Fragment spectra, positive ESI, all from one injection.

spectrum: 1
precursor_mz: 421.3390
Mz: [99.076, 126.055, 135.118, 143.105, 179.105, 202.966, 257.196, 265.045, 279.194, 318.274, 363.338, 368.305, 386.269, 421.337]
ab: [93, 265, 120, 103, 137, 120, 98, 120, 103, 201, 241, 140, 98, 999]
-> Ion C23H46N2NaO3+, likely [M+Na]+ of C23H46N2O3; structure open. This scan alone may not settle the call. Confidence 0.73. Retention time: 5.8 min.
Chance of each structure for C23H46N2O3 [M+Na]+: pendecamaine, CCCCCCCCCCCCCCCC(=O)NCCC[N+](C)(C)CC(=O)[O-] 0.35; CCCCCCCCCCCCCCCC(=O)NC(CC(=O)[O-])C[N+](C)(C)C 0.04; not listed 0.61
Peaks: 421.337 precursor; 363.338 C23H43N2O+ loss of H3NaO2; 318.274 C19H37NNaO+ loss of C4H9NO2; 279.194 C15H28NaO3+ loss of C8H18N2; 143.105 C8H15O2+; 126.055 C6H8NO2+

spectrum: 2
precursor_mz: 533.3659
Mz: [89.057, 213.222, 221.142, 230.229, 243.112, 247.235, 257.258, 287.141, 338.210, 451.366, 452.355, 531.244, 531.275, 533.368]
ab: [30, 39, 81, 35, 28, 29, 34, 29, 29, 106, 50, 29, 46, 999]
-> Ion formula probably C26H54NaO9+. This ion alone may not settle the call. Retention time: 6.0 min.

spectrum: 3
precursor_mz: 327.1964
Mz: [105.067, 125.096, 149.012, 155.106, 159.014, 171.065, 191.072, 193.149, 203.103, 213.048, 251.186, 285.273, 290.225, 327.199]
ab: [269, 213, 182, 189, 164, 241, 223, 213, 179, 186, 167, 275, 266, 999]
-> Ion formula probably C18H31O3S+. This scan alone may not settle the call. Some main peaks are unassigned, so the spectrum may be mixed. Retention time: 5.8 min.

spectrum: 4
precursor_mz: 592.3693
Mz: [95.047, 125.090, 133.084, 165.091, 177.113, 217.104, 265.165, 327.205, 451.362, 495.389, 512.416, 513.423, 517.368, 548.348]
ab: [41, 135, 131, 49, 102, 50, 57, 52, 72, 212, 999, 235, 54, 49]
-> Ion formula probably C26H58NO11S+. This scan alone may not settle the call. Retention time: 6.1 min.

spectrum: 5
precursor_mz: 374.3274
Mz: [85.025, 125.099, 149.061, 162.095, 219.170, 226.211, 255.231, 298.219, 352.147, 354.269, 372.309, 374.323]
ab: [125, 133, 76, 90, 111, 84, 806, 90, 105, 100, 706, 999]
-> Ion formula probably C21H44NO4+. This scan alone may not settle the call. Retention time: 5.8 min.

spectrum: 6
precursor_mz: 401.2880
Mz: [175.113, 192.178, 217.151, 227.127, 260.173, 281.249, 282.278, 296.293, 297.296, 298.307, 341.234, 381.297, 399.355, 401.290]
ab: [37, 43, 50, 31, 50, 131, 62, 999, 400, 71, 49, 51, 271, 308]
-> Ion formula probably C20H42NaO6+. This ion alone may not settle the call. Retention time: 6.0 min.

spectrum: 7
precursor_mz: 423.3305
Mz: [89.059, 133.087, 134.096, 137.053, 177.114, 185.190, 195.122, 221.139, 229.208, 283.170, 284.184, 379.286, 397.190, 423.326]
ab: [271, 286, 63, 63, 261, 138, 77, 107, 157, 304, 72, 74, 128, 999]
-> Small ions: 134.096 C9H12N+, 89.059 C4H9O2+. Formula: undetermined. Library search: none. Retention time: 5.9 min.

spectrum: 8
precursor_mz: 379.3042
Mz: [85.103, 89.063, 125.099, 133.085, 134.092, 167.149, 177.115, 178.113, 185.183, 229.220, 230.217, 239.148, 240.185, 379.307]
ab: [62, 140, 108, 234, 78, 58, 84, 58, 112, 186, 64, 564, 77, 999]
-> Ion formula probably C20H43O6+. Retention time: 5.9 min.

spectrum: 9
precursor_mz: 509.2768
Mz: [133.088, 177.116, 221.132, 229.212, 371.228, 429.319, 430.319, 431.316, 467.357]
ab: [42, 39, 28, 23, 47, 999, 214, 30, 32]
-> Tentatively C12-alkyl-5-ethoxy-sulfate, CCCCCCCCCCCCOCCOCCOCCOCCOCCOS(=O)(=O)O or a related isomer (C22H46O9S, [M+Na]+). Confidence 0.65. Retention time: 5.9 min.
Chance of each structure for C22H46O9S [M+Na]+: C12-alkyl-5-ethoxy-sulfate, CCCCCCCCCCCCOCCOCCOCCOCCOCCOS(=O)(=O)O 0.65; not listed 0.35
Peaks: 429.319 C22H46NaO6+ loss of SO3; 371.228 C16H35O9+ loss of C6H11NaS

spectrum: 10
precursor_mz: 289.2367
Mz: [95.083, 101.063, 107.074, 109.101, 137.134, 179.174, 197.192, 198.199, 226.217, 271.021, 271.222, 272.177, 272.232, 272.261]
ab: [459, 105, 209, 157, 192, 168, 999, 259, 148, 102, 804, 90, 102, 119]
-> Ion formula C16H33O4+; adduct and structure open. This scan alone may not settle the call. Retention time: 6.1 min.

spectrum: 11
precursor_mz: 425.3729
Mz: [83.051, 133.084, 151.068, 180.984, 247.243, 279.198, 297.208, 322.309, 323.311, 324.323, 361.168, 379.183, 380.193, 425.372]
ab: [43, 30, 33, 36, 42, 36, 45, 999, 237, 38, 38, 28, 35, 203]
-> Tentatively CCCCCCCCC=CCCCCCCCC(=O)NCCC[N+](C)(C)CC(=O)[O-] or a related isomer (C25H48N2O3, [M+H]+). Confidence 0.62. Retention time: 6.0 min.
Chance of each structure for C25H48N2O3 [M+H]+: CCCCCCCCC=CCCCCCCCC(=O)NCCC[N+](C)(C)CC(=O)[O-] 0.62; not listed 0.38
Peaks: 425.372 precursor; 322.309 C21H40NO+ loss of C4H9NO2; 247.243 C18H31+ loss of C7H18N2O3

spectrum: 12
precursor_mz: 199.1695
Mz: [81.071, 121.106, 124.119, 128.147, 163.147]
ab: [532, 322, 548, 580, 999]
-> Ion C12H23O2+, likely [M+H]+ of C12H22O2; structure open. Confidence 0.86. Retention time: 5.8 min.
Chance of each structure for C12H22O2 [M+H]+: 5,5-dibutyloxolan-2-one, CCCCC1(CCCC)CCC(=O)O1 0.30; OCC1CCC(CO)C2CCCCC12 0.08; 2-methyl-1-oxaspiro[5.6]dodecan-8-ol, CC1CCCC2(CCCCC(O)C2)O1 0.07; gamma-Dodecalactone, CCCCCCCCC1CCC(=O)O1 0.04; not listed 0.51
Peaks: 163.147 C12H19+ loss of 2 H2O; 81.071 C6H9+ loss of C6H14O2

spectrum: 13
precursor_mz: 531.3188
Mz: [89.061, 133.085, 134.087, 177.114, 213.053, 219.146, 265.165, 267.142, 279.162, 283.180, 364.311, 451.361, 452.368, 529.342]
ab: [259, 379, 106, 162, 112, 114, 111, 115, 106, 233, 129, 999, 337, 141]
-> Ion formula probably C24H51O10S+. This scan alone may not settle the call. Confidence 0.73. Retention time: 6.0 min.
Chance of each structure for C24H50O10S [M+H]+: CCCCCCCCCCCCOCCOCCOCCOCCOCCOCCOS(=O)(=O)O 0.24; not listed 0.76
Peaks: 451.361 C24H51O7+ loss of SO3; 279.162 C13H27O4S+; 265.165 C12H25O6+; 133.085 C6H13O3+; 89.061 C4H9O2+

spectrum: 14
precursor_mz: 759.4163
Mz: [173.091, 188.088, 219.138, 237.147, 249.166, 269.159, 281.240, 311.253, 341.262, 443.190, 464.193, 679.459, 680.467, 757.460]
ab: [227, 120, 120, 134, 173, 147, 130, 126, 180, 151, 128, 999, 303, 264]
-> Ion C33H68NaO15S+, likely [M+Na]+ of C33H68O15S; structure open. This ion alone may not settle the call. Confidence 0.78. Retention time: 5.8 min.
Peaks: 679.459 C33H68NaO12+ loss of SO3; 311.253 C17H36NaO3+; 219.138 C14H19O2+

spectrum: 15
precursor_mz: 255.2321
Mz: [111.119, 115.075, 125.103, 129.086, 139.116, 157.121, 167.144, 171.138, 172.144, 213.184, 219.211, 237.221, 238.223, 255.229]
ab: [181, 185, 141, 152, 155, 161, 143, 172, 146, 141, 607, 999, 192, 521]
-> Losses from the precursor: H2O to 237.221, 2 H2O to 219.211. Formula candidates: C16H31O2+ (60% of fragment height). Under C16H31O2+: assigned ions: 237.221 C16H29O+, 219.211 C16H27+, 213.184 C13H25O2+, 171.138 C10H19O2+, 167.144 C11H19O+, 157.121 C9H17O2+, 115.075 C6H11O2+. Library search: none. Retention time: 6.1 min.

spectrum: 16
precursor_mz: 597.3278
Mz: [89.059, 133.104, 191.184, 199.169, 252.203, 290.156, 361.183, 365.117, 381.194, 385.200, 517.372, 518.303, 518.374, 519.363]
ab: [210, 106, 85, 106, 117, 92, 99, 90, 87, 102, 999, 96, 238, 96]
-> Ion formula probably C26H54NaO11S+. This scan alone may not settle the call. Confidence 0.69. Retention time: 6.1 min.
Chance of each structure for C26H54O11S [M+Na]+: CCCCCCCCCCCCOCCOCCOCCOCCOCCOCCOCCOS(=O)(=O)O 0.44; not listed 0.56
Peaks: 517.372 C26H54NaO8+ loss of SO3; 381.194 C17H33O7S+; 361.183 C15H30NaO8+; 199.169 C12H23O2+; 133.104 C7H17S+; 89.059 C4H9O2+

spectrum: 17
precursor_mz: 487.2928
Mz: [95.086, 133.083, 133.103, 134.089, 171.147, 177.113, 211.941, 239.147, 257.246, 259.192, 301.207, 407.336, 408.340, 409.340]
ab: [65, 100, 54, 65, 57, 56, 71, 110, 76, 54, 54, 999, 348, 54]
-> Ion formula probably C30H44ClO3+. This scan alone may not settle the call. Some main peaks are unassigned, so the spectrum may be mixed. Retention time: 6.0 min.

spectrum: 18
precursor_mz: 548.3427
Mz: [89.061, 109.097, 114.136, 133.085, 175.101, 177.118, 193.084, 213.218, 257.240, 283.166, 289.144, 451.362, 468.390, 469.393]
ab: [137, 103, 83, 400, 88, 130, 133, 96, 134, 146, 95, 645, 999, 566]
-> Ion formula probably C24H54NO10S+. This scan alone may not settle the call. Retention time: 6.0 min.

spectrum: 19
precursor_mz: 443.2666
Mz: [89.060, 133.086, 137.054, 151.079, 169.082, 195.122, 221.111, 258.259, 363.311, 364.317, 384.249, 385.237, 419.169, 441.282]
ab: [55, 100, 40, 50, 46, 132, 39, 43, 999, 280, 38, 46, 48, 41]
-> Tentatively CCCCCCCCCCCCOCCOCCOCCOCCOS(=O)(=O)O or a related isomer (C20H42O8S, [M+H]+). This scan alone may not settle the call. Confidence 0.53. Retention time: 5.8 min.
Chance of each structure for C20H42O8S [M+H]+: CCCCCCCCCCCCOCCOCCOCCOCCOS(=O)(=O)O 0.53; not listed 0.47
Peaks: 363.311 C20H43O5+ loss of SO3; 195.122 C8H19O5+; 151.079 C6H15O2S+; 133.086 C6H13O3+; 89.060 C4H9O2+

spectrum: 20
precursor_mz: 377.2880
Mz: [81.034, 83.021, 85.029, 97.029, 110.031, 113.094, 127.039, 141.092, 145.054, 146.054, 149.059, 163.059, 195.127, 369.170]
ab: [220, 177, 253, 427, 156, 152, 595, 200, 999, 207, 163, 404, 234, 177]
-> Ion formula probably C20H41O6+. Some main peaks are unassigned, so the spectrum may be mixed. Retention time: 5.9 min.

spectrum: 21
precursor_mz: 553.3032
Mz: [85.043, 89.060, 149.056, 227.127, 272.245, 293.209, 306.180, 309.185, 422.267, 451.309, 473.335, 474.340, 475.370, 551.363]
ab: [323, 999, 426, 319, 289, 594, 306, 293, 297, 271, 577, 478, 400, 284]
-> Ion C24H50NaO10S+, likely [M+Na]+ of C24H50O10S; structure open. This scan alone may not settle the call. Confidence 0.72. Retention time: 6.1 min.
Chance of each structure for C24H50O10S [M+Na]+: CCCCCCCCCCCCOCCOCCOCCOCCOCCOCCOS(=O)(=O)O 0.37; not listed 0.63
Peaks: 451.309 C23H47O6S+ loss of CH3NaO4; 227.127 C12H19O4+; 89.060 C4H9O2+

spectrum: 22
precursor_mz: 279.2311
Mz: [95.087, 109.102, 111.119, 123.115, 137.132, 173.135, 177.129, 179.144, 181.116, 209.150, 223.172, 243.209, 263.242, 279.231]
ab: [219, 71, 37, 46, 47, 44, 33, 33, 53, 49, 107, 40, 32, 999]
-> Ion formula C18H31O2+; adduct and structure open. Retention time: 6.0 min.

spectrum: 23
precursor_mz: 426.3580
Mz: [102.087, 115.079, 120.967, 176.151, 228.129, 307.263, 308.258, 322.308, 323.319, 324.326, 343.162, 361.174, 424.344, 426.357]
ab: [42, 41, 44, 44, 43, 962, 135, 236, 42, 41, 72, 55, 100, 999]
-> Ion formula probably C25H48NO4+. Confidence 0.60. Retention time: 6.1 min.
Peaks: 426.357 precursor; 324.326 C21H42NO+ loss of C4H6O3; 322.308 C21H40NO+ loss of C4H8O3; 308.258 C19H34NO2+ loss of C6H14O2; 307.263 C20H35O2+ loss of C5H13NO2

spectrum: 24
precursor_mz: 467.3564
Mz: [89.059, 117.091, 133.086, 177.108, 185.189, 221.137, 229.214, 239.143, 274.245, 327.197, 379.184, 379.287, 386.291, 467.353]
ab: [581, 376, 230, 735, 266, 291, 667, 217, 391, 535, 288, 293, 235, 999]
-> Ion formula probably C24H51O8+. Some main peaks are unassigned, so the spectrum may be mixed. Retention time: 6.0 min.

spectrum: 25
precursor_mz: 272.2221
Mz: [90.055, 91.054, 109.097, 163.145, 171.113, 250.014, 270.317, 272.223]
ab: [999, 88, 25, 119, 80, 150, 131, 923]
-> Ion C15H30NO3+, likely [M+H]+ of C15H29NO3; structure open. This scan alone may not settle the call. Confidence 0.87. Retention time: 5.8 min.
Peaks: 272.223 precursor; 91.054 C7H7+ loss of C8H23NO3; 90.055 C3H8NO2+ loss of C12H22O

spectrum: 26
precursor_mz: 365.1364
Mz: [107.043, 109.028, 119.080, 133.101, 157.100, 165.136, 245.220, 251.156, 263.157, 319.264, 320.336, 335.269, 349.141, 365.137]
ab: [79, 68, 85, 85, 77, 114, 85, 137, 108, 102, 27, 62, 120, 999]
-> Ion formula C20H22NaO5+; adduct and structure open. This ion alone may not settle the call. Retention time: 6.0 min.

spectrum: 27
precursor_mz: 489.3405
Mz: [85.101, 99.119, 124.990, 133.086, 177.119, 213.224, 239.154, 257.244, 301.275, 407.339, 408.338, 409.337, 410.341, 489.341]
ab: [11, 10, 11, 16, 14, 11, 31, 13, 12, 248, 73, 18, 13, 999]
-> Ion formula probably C24H50NaO8+. This ion alone may not settle the call. Confidence 0.75. Retention time: 6.0 min.
Peaks: 489.341 precursor; 407.339 C22H47O6+ loss of C2H3NaO2; 301.275 C18H37O3+ loss of C6H13NaO5; 133.086 C6H13O3+; 85.101 C6H13+

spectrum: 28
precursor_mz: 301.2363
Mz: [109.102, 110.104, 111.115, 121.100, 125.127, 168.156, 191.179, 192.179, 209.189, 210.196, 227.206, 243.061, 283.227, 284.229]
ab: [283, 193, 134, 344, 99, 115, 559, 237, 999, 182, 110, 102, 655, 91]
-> Ion formula C17H33O4+; adduct and structure open. This scan alone may not settle the call. Confidence 0.95. Retention time: 6.1 min.
Peaks: 283.227 C17H31O3+ loss of H2O; 209.189 C14H25O+ loss of C3H8O3; 191.179 C14H23+ loss of C3H10O4; 121.100 C9H13+ loss of C8H20O4; 109.102 C8H13+ loss of C9H20O4

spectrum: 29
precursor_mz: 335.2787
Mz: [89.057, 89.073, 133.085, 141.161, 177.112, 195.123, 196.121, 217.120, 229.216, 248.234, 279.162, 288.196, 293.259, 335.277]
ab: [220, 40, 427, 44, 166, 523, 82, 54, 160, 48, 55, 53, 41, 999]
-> Ion C18H39O5+, likely [M+H]+ of C18H38O5; structure open. This scan alone may not settle the call. Confidence 0.88. Retention time: 5.9 min.
Chance of each structure for C18H38O5 [M+H]+: 2-[2-[2-(2-decoxyethoxy)ethoxy]ethoxy]ethanol, CCCCCCCCCCOCCOCCOCCOCCO 0.30; 2-[2-[2-[2-(2-methylnonoxy)ethoxy]ethoxy]ethoxy]ethanol, CCCCCCCC(C)COCCOCCOCCOCCO 0.05; 2-[2-[2-[2-(4-methylnonoxy)ethoxy]ethoxy]ethoxy]ethanol, CCCCCC(C)CCCOCCOCCOCCOCCO 0.03; 2-[2-[2-[2-(3-methylnonoxy)ethoxy]ethoxy]ethoxy]ethanol, CCCCCCC(C)CCOCCOCCOCCOCCO 0.03; 2-[2-[2-(2-decan-5-yloxyethoxy)ethoxy]ethoxy]ethanol, CCCCCC(CCCC)OCCOCCOCCOCCO 0.03; not listed 0.56
Peaks: 335.277 precursor; 229.216 C14H29O2+ loss of C4H10O3; 195.123 C8H19O5+ loss of C10H20

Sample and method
Species: Homo sapiens
MS platform: maXis
Preparation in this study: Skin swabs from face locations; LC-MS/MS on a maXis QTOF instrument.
This injection: time: day 1, 24 hours after first use; material: facial skin swab; treatment: Colgate facial cleanser
Study: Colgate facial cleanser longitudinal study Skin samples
Tags: Facial cleanser, skin, temporal
